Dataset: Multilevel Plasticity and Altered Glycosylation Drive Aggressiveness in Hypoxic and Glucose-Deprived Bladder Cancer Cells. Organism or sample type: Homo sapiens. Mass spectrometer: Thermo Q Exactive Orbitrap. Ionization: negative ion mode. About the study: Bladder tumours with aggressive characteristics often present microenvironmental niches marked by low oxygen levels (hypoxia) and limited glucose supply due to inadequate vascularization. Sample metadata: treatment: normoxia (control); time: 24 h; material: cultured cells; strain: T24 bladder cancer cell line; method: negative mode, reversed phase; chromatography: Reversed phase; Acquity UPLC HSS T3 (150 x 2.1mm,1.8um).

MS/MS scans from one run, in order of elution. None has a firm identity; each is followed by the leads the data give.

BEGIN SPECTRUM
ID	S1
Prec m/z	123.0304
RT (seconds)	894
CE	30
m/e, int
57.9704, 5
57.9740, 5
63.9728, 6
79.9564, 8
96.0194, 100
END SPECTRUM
Losses from the precursor: HCN to 96.0194.

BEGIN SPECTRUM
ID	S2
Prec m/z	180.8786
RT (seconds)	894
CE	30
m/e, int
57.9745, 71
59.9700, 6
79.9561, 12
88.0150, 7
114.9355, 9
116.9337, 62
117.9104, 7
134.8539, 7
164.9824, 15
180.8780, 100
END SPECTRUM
Likely inorganic or metal-containing ion. (p = 0.80)

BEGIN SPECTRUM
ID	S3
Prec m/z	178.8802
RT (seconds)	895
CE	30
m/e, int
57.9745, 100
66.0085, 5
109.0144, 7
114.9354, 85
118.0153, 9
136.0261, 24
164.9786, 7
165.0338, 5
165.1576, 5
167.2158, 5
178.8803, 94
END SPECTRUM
Likely inorganic or metal-containing ion. (p = 0.80)

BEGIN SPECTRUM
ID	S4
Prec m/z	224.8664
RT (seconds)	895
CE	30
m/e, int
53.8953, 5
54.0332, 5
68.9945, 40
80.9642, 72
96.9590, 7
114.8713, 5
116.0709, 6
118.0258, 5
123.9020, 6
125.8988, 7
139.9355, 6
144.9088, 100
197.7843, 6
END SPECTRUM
Likely inorganic or metal-containing ion. (p = 0.80)

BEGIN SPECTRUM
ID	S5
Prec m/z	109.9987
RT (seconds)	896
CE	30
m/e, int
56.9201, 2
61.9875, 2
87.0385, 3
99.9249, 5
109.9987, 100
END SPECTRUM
Likely inorganic or metal-containing ion. (p = 0.65)

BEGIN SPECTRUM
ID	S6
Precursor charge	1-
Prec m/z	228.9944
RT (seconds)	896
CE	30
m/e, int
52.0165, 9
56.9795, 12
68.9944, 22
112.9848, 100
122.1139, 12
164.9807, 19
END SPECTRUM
Ion formula probably C4H3F6O4-. (p = 0.75).
Peak formulas, by exact mass: 68.9944: CF3-; 112.9848: C2F3O2-; 164.9807: C2HF4O4- loss of C2H2F2

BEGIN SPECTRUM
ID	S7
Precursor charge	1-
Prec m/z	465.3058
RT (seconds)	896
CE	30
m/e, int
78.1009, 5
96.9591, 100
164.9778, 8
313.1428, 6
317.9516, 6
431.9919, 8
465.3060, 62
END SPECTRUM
Candidate ion formulas, none certain: C27H45O4S- (score 0.22, explains 44%).

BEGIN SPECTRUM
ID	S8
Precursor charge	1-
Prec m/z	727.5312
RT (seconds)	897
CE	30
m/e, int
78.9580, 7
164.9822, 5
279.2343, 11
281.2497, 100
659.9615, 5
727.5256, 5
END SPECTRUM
Ion formula probably C41H76O8P-. This scan alone may not settle the call.

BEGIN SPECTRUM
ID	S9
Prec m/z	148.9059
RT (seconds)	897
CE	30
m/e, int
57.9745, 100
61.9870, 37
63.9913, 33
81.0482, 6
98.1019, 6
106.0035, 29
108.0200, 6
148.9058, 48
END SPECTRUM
Likely inorganic or metal-containing ion. (p = 0.80)

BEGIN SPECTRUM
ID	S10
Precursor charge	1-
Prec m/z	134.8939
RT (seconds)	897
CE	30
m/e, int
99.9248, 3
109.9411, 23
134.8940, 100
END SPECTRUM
Likely inorganic or metal-containing ion. (p = 0.80)

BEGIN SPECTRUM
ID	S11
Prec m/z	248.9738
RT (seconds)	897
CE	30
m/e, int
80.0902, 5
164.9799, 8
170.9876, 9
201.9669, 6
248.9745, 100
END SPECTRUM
Likely inorganic or metal-containing ion. This scan alone may not settle the call. (p = 0.78)

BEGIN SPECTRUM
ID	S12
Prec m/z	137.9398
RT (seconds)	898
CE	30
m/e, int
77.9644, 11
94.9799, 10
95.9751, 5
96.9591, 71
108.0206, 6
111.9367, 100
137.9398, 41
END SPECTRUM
Likely inorganic or metal-containing ion. (p = 0.80)

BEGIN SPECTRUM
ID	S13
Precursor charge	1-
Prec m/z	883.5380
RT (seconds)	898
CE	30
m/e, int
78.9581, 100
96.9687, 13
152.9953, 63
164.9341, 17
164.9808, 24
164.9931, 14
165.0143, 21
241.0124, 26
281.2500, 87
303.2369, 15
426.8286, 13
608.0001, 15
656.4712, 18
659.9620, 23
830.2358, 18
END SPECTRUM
Ion formula probably C47H80O13P-. This scan alone may not settle the call.

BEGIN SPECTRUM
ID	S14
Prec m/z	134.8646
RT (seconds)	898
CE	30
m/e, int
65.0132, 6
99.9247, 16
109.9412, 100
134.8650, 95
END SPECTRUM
Likely inorganic or metal-containing ion. (p = 0.80) The spectrum may be mixed.

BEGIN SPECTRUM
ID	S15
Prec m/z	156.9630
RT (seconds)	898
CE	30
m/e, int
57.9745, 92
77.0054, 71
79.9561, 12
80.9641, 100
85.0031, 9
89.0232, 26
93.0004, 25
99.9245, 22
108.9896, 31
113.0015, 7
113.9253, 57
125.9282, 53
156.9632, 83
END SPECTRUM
Likely inorganic or metal-containing ion. (p = 0.80)

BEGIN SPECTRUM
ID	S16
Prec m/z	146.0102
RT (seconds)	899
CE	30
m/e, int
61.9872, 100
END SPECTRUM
Likely inorganic or metal-containing ion. This scan alone may not settle the call. (p = 0.78)

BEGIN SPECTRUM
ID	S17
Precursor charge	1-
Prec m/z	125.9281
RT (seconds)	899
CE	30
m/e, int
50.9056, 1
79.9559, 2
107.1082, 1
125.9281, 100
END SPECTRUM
Likely inorganic or metal-containing ion. This scan alone may not settle the call. (p = 0.78)

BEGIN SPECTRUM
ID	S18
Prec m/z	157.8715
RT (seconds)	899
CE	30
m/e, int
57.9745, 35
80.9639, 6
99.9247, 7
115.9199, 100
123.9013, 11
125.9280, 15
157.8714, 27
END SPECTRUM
Likely inorganic or metal-containing ion. (p = 0.80) The spectrum may be mixed.

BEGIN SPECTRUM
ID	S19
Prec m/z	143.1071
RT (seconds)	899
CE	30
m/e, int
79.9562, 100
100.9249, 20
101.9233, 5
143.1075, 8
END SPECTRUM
Likely inorganic or metal-containing ion. (p = 0.80) The spectrum may be mixed.
